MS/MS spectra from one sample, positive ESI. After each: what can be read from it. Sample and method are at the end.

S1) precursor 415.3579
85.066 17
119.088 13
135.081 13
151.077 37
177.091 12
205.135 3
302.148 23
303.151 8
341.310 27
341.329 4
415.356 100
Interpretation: Composition C28H47O2+; not identified further. A better scan would help confirm this. Eluted at 303 s.

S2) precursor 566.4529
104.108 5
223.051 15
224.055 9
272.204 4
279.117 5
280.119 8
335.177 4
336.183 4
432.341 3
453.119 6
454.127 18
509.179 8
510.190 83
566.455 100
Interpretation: Ion formula probably C30H65NO6P+. Eluted at 283 s.

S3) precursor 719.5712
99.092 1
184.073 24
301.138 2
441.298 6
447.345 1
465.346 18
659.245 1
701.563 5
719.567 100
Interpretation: Likely formula C39H79N2O7P ([M+H]+, ion C39H80N2O7P+). Eluted at 291 s.
Peaks:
  99.092 = C5H11N2+
  184.073 = C5H15NO4P+
  441.298 = C21H46O7P+
  465.346 = C23H50N2O5P+
  701.563 = C39H78N2O6P+ (loss of H2O)
  719.567 = C39H80N2O7P+ precursor

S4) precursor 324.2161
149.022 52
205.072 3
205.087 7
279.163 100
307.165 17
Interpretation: Ion formula probably C18H30NO4+. A better scan would help confirm this. Eluted at 301 s.

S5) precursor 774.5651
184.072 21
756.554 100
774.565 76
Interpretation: Likely the lipid PC 34:2;O (C42H80NO9P, [M+H]+). Eluted at 263 s.
Peaks:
  184.072 = C5H15NO4P+
  756.554 = C42H79NO8P+ (loss of H2O)
  774.565 = C42H81NO9P+ precursor

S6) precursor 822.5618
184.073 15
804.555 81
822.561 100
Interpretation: Likely the lipid PC 38:6;O (C46H80NO9P, [M+H]+). Eluted at 264 s.
Peaks:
  184.073 = C5H15NO4P+
  804.555 = C46H79NO8P+ (loss of H2O)
  822.561 = C46H81NO9P+ precursor

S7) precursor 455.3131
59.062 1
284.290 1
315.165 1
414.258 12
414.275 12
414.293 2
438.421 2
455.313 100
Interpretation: Composition C27H44NaO4+; not identified further. Another ion of the same compound would help confirm this. Eluted at 301 s.

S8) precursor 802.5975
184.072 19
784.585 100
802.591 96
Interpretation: Likely the lipid PC 36:2;O (C44H84NO9P, [M+H]+). A better scan would help confirm this. Eluted at 309 s.
Peaks:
  184.072 = C5H15NO4P+
  784.585 = C44H83NO8P+ (loss of H2O)
  802.591 = C44H85NO9P+ precursor

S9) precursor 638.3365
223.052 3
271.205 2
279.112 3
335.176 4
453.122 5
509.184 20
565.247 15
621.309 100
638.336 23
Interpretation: Ion formula probably C33H54NO7P2+. Eluted at 276 s.
Peaks:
  453.122 = C21H27O7P2+
  509.184 = C25H35O7P2+
  565.247 = C29H43O7P2+ (loss of C4H11N)
  621.309 = C33H51O7P2+ (loss of NH3)
  638.336 = C33H54NO7P2+ precursor
Candidates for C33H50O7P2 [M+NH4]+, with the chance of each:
  CC(C)(C)c1ccc(OP2OCC3(CO2)COP(=O)(Oc2ccc(C(C)(C)C)cc2C(C)(C)C)OC3)c(C(C)(C)C)c1: 39%
  not listed: 61%

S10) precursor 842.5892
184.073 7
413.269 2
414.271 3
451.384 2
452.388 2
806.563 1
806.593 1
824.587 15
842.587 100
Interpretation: Ion formula probably C46H85NO10P+. A better scan would help confirm this. Eluted at 272 s.

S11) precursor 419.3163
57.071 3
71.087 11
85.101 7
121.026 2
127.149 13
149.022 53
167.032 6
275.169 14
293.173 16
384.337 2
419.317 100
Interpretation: Likely formula C26H42O4 ([M+H]+, ion C26H43O4+). Class: Benzene and substituted derivatives. A better scan would help confirm this. Eluted at 260 s.
Peaks:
  57.071 = C4H9+
  85.101 = C6H13+
  127.149 = C9H19+
  149.022 = C8H5O3+
  419.317 = C26H43O4+ precursor
Candidates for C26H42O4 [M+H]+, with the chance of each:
  Diisononyl phthalate, CC(C)CCCCCCOC(=O)c1ccccc1C(=O)OCCCCCCC(C)C: 12%
  2-(15-methylheptadecoxycarbonyl)benzoic acid, CCC(C)CCCCCCCCCCCCCCOC(=O)c1ccccc1C(=O)O: 11%
  2-(16-methylheptadecoxycarbonyl)benzoic acid, CC(C)CCCCCCCCCCCCCCCOC(=O)c1ccccc1C(=O)O: 8%
  bis(4,5-dimethylheptyl) benzene-1,2-dicarboxylate, CCC(C)C(C)CCCOC(=O)c1ccccc1C(=O)OCCCC(C)C(C)CC: 6%
  CCCCCCCCCCCCOC(=O)c1ccccc1C(=O)OC(C)C(C)(C)C: 4%
  not listed: 59%

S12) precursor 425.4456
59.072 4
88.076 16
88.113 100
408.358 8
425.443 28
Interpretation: Ion formula probably C27H57N2O+. Eluted at 270 s.
Peaks:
  88.076 = C4H10NO+
  88.113 = C5H14N+
  425.443 = C27H57N2O+ precursor

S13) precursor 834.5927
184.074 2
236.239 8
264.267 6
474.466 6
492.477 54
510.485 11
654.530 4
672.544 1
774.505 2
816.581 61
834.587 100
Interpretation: A weak lead: Hex2Cer 32:1;O2, C44H83NO13, [M+H]+. Eluted at 309 s.
Peaks:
  236.239 = C16H30N+
  264.267 = C18H34N+
  474.466 = C32H60NO+
  492.477 = C32H62NO2+
  510.485 = C32H64NO3+
  654.530 = C38H72NO7+
  816.581 = C44H82NO12+ (loss of H2O)
  834.587 = C44H84NO13+ precursor

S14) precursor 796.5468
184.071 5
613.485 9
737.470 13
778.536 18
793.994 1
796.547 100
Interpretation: A weak lead: PC 34:2;O, C42H80NO9P, [M+Na]+. Another ion of the same compound would help confirm this. Eluted at 263 s.
Peaks:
  737.470 = C39H71NaO9P+ (loss of C3H9N)
  778.536 = C42H78NNaO8P+ (loss of H2O)
  796.547 = C42H80NNaO9P+ precursor

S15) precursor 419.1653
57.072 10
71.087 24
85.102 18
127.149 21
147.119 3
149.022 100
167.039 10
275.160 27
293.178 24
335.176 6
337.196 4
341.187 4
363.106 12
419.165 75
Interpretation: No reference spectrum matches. Formula: undetermined. By mass alone: 127.149 C9H19+, 85.102 C6H13+. Eluted at 277 s.

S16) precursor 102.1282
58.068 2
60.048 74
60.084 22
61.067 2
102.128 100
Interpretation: Ion formula probably C6H16N+. Eluted at 303 s.

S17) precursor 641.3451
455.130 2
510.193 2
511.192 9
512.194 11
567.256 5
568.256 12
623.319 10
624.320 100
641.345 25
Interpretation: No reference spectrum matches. Formula candidates: C35H49N2O9+ (score 0.24, explains 71%); C30H54N2NaO9S+ (score 0.09, explains 74%); C35H50ClN4O5+ (score 0.09, explains 71%). Neutral losses: NH3 to 624.320. Eluted at 286 s.

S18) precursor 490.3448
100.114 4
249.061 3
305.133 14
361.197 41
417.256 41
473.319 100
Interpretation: Ion formula probably C29H49NO3P+. Eluted at 278 s.
Peaks:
  417.256 = C25H38O3P+ (loss of C4H11N)
  473.319 = C29H46O3P+ (loss of NH3)
Candidates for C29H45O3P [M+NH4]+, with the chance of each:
  bis(2,4-ditert-butylphenyl) methyl phosphite, COP(Oc1ccc(C(C)(C)C)cc1C(C)(C)C)Oc1ccc(C(C)(C)C)cc1C(C)(C)C: 30%
  CC(C)(C)c1ccc(OP(C)(=O)Oc2ccc(C(C)(C)C)cc2C(C)(C)C)c(C(C)(C)C)c1: 11%
  not listed: 59%

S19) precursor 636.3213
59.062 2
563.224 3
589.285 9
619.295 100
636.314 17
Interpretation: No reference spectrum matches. Formula candidates: C29H50NO14+ (score 0.46, explains 80%); C36H44F2N3O5+ (score 0.11, explains 86%). Neutral losses: NH3 to 619.295. Eluted at 257 s.

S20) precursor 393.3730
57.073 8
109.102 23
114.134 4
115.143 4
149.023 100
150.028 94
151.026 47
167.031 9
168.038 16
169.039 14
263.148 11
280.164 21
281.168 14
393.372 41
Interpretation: Ion formula probably C26H49O2+. Another ion of the same compound would help confirm this. Much of the strong signal is not assigned to this ion. Eluted at 275 s.

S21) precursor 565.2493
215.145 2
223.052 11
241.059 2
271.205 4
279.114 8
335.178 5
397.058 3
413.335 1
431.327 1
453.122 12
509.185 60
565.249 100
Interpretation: Ion formula probably C29H43O7P2+. Eluted at 280 s.
Peaks:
  223.052 = C11H12O3P+
  271.205 = C19H27O+
  279.114 = C15H20O3P+
  397.058 = C17H19O7P2+
  453.122 = C21H27O7P2+
  509.185 = C25H35O7P2+ (loss of C4H8)
  565.249 = C29H43O7P2+ precursor

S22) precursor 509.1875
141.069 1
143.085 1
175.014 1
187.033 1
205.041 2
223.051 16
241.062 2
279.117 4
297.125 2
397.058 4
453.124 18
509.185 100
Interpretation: Likely metal adduct ion. Eluted at 282 s.

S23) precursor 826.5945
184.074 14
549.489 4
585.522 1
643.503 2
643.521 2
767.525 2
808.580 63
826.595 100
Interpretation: Likely formula C46H84NO9P ([M+H]+, ion C46H85NO9P+). Eluted at 307 s.
Peaks:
  184.074 = C5H15NO4P+
  549.489 = C35H65O4+
  808.580 = C46H83NO8P+ (loss of H2O)
  826.595 = C46H85NO9P+ precursor

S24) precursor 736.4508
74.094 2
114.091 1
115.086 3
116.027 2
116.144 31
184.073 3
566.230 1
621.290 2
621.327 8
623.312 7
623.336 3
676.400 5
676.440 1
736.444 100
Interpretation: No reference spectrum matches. Formula: undetermined. By mass alone: 116.144 C7H18N+, 115.086 C5H11N2O+. Eluted at 284 s.

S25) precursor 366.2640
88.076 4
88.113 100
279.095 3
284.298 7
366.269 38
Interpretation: Ion formula probably C21H36NO4+. Eluted at 314 s.
Peaks:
  88.113 = C5H14N+

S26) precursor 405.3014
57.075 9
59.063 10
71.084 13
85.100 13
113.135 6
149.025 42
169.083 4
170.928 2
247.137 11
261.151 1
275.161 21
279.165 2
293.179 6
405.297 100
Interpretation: Composition C25H41O4+; not identified further. A better scan would help confirm this. Eluted at 257 s.

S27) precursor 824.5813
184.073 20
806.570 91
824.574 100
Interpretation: A weak lead: PC 38:5;O, C46H82NO9P, [M+H]+. Eluted at 277 s.
Peaks:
  184.073 = C5H15NO4P+
  806.570 = C46H81NO8P+ (loss of H2O)
  824.574 = C46H83NO9P+ precursor

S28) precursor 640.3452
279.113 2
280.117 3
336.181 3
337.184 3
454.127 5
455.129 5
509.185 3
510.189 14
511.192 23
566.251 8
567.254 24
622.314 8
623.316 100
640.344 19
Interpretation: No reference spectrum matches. Formula: undetermined. Neutral losses: NH3 to 623.316. Eluted at 283 s.

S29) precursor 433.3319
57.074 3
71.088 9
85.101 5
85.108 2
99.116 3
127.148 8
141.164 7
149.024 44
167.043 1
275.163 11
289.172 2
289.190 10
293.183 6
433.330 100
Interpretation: Likely formula C27H44O4 ([M+H]+, ion C27H45O4+). Class: Benzene and substituted derivatives. Eluted at 304 s.
Peaks:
  85.101 = C6H13+
  99.116 = C7H15+
  127.148 = C9H19+
  141.164 = C10H21+
  149.024 = C8H5O3+
  275.163 = C17H23O3+
  433.330 = C27H45O4+ precursor
Candidates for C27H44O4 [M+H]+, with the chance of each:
  2-O-decyl 1-O-nonyl benzene-1,2-dicarboxylate, CCCCCCCCCCOC(=O)c1ccccc1C(=O)OCCCCCCCCC: 30%
  CC(C)CCCCCCCOC(=O)c1ccccc1C(=O)OCCCCCCC(C)C: 3%
  CC(CCCOC(=O)c1ccccc1C(=O)OCCC(C)CC(C)(C)C)CC(C)(C)C (in silico): 3%
  not listed: 64%

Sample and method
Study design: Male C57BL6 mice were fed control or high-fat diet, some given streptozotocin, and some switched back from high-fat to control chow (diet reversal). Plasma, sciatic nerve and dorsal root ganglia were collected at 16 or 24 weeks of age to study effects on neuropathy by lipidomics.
Run type: pooled QC
Title: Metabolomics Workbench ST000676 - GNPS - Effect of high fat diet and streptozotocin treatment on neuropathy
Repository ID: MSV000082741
